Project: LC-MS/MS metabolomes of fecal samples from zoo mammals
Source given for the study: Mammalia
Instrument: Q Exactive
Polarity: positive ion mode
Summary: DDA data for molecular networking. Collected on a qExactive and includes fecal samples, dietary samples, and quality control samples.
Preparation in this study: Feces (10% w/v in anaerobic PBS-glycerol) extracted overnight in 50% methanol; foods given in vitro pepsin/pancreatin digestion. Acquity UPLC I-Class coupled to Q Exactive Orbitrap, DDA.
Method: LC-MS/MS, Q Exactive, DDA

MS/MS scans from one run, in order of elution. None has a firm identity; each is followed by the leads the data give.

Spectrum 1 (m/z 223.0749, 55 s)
73.028 Th, 43 "C3H5O2+"; 89.060 Th, 45; 95.085 Th, 35 "C7H11+"
107.085 Th, 38 "C8H11+"; 109.101 Th, 37 "C8H13+"; 123.023 Th, 117 "C5H8NaS+"
131.001 Th, 110; 133.007 Th, 44 "C6H6NaS+"; 135.023 Th, 429 "C6H8NaS+"
137.039 Th, 52 "C6H10NaS+"; 149.012 Th, 348; 149.039 Th, 755 "C7H10NaS+"
153.034 Th, 156 "C6H10NaOS+"; 161.039 Th, 52 "C8H10NaS+"; 164.984 Th, 51
167.023 Th, 72; 167.049 Th, 254 "C7H12NaOS+"; 173.039 Th, 146
182.950 Th, 92; 191.049 Th, 33 "C9H12NaOS+"; 205.037 Th, 81
223.075 Th, 1000 "C10H16NaO2S+ (precursor)"
Assignment: Ion formula probably C10H16NaO2S+. Another ion of the same compound would help confirm this.

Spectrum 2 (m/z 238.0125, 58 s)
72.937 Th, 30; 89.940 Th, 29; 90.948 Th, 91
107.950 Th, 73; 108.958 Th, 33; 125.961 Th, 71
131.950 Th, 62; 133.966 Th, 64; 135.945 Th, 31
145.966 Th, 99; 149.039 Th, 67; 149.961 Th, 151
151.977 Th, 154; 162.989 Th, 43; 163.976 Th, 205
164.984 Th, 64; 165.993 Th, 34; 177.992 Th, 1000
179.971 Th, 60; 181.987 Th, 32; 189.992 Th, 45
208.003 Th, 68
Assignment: Reads as inorganic or metal-containing ion.

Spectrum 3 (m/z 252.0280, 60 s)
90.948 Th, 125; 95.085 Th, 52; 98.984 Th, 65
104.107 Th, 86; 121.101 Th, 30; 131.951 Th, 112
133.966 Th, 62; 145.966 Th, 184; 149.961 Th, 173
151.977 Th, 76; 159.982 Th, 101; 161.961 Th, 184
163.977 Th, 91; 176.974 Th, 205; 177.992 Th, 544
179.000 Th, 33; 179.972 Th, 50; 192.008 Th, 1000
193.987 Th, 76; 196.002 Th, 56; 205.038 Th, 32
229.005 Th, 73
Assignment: Reads as iron adduct ion (FeC7H16O6+).

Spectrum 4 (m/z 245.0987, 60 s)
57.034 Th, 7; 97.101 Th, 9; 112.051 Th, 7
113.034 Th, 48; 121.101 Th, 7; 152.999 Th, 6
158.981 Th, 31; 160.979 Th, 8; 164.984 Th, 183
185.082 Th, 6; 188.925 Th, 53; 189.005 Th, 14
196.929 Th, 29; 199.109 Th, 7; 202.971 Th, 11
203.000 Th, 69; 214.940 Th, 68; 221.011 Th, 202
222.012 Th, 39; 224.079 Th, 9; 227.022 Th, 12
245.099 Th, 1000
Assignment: Ion formula probably C9H18NaO6+. Another ion of the same compound would help confirm this.

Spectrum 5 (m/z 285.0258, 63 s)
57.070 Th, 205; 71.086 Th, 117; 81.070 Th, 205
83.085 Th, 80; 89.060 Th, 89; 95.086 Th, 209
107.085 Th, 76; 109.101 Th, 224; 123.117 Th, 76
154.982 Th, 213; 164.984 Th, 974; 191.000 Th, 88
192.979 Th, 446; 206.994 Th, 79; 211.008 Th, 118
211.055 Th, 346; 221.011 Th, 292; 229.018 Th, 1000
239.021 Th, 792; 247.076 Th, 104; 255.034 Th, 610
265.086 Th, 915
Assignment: Reads as iron adduct ion (FeC7H17O8+). This scan alone may not settle the call.

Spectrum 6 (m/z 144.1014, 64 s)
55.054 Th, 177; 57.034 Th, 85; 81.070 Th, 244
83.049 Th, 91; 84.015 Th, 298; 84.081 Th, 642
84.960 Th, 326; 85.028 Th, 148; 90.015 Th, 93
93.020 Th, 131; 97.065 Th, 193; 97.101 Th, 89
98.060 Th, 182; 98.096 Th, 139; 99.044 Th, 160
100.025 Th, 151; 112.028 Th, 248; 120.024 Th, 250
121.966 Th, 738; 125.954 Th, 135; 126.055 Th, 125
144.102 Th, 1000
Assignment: Composition C7H14NO2+; not identified further.

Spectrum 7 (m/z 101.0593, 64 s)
55.018 Th, 82 "C3H3O+"; 55.055 Th, 1000 "C4H7+"; 56.050 Th, 81
57.034 Th, 378 "C3H5O+"; 58.037 Th, 20; 58.065 Th, 118
59.038 Th, 58; 59.049 Th, 378 "C3H7O+"; 59.061 Th, 75
60.045 Th, 71; 72.044 Th, 56; 72.053 Th, 18
73.028 Th, 76 "C3H5O2+"; 73.076 Th, 246; 82.029 Th, 18
83.013 Th, 90; 83.049 Th, 241 "C5H7O+"; 83.085 Th, 208
84.044 Th, 38; 84.089 Th, 41; 85.028 Th, 47 "C4H5O2+"
101.060 Th, 456 "C5H9O2+ (precursor)"
Assignment: C5H9O2+; most likely C5H8O2 as [M+H]+. No structure assigned.
Candidates, with the chance of each: 3-Hydroxy-2-methyl-[S-(R,R)]-butanoic acid, CC(O)C(C)C(=O)O as [M+H-H2O]+ 7%; 5-valerolactone, O=C1CCCCO1 as [M+H]+ 5%; CCC(=O)C(C)=O as [M+H]+ 4%; Coffee furanone, CC1OCCC1=O as [M+H]+ 3%; none of these 81%

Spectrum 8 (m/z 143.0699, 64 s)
55.055 Th, 420 "C4H7+"; 69.034 Th, 155 "C4H5O+"; 69.070 Th, 307 "C5H9+"
79.054 Th, 249 "C6H7+"; 81.070 Th, 178 "C6H9+"; 83.049 Th, 290 "C5H7O+"
83.086 Th, 238; 84.960 Th, 236; 97.028 Th, 140 "C5H5O2+"
97.065 Th, 761 "C6H9O+"; 97.101 Th, 418; 99.044 Th, 151 "C5H7O2+"
102.022 Th, 224; 111.009 Th, 212; 113.964 Th, 164
116.966 Th, 191; 118.967 Th, 181; 120.023 Th, 1000
125.023 Th, 197; 125.060 Th, 416 "C7H9O2+"; 125.096 Th, 182
143.070 Th, 466 "C7H11O3+ (precursor)"
Assignment: Composition C7H11O3+; not identified further.

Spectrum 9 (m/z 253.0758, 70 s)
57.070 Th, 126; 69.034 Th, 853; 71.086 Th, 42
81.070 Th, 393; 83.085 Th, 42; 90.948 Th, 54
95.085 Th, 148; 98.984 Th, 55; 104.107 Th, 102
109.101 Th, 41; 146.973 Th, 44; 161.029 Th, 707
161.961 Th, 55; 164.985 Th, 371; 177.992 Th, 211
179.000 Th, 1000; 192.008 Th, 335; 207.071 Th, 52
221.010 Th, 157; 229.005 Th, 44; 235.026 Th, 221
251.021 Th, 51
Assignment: By mass alone: 95.085 C7H11+, 81.070 C6H9+, 69.034 C4H5O+, 57.070 C4H9+. No formula scored well. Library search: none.

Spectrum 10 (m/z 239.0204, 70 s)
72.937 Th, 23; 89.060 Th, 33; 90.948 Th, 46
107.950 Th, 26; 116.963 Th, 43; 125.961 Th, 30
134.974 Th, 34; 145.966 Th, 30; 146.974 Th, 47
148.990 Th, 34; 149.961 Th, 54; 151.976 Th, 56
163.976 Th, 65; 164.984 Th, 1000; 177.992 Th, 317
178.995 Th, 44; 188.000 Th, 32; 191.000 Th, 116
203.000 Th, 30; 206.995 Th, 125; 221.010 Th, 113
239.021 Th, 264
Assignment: Reads as iron adduct ion (FeC6H15O6+).

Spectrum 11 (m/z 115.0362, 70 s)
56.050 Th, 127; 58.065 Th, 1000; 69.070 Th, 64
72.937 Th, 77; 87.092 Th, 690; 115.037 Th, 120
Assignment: No formula scored well. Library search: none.

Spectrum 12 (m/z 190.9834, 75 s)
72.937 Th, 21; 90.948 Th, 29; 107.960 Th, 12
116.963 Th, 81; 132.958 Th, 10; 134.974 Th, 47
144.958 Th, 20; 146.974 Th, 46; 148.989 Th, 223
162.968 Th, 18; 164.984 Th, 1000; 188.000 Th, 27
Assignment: Reads as inorganic or metal-containing ion.

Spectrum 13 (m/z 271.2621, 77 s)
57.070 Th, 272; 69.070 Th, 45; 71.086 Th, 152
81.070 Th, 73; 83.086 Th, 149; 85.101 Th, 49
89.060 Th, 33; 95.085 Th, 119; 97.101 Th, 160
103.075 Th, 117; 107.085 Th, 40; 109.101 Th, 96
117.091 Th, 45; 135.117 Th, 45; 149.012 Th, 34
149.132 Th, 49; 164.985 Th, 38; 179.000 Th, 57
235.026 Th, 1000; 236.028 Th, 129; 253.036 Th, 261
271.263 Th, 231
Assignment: Ion formula probably C17H35O2+. Some main peaks are unassigned, so the spectrum may be mixed.

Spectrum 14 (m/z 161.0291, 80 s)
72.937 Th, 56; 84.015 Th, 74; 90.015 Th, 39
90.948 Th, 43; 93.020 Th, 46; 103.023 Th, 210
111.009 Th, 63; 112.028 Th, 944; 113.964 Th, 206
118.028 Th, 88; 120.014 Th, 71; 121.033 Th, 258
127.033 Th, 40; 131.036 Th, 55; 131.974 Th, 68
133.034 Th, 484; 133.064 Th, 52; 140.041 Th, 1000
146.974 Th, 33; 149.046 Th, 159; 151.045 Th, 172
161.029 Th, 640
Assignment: Reads as magnesium adduct ion (MgC5H8NO2Na+).

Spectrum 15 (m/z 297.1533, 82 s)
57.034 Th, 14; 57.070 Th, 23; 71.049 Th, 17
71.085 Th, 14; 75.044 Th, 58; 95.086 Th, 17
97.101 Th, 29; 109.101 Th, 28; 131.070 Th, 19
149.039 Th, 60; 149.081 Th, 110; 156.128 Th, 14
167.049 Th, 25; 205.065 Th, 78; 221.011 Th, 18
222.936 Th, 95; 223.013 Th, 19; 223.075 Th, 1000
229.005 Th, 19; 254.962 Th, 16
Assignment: Ion formula probably C12H25O8+. This scan alone may not settle the call. Some main peaks are unassigned, so the spectrum may be mixed.
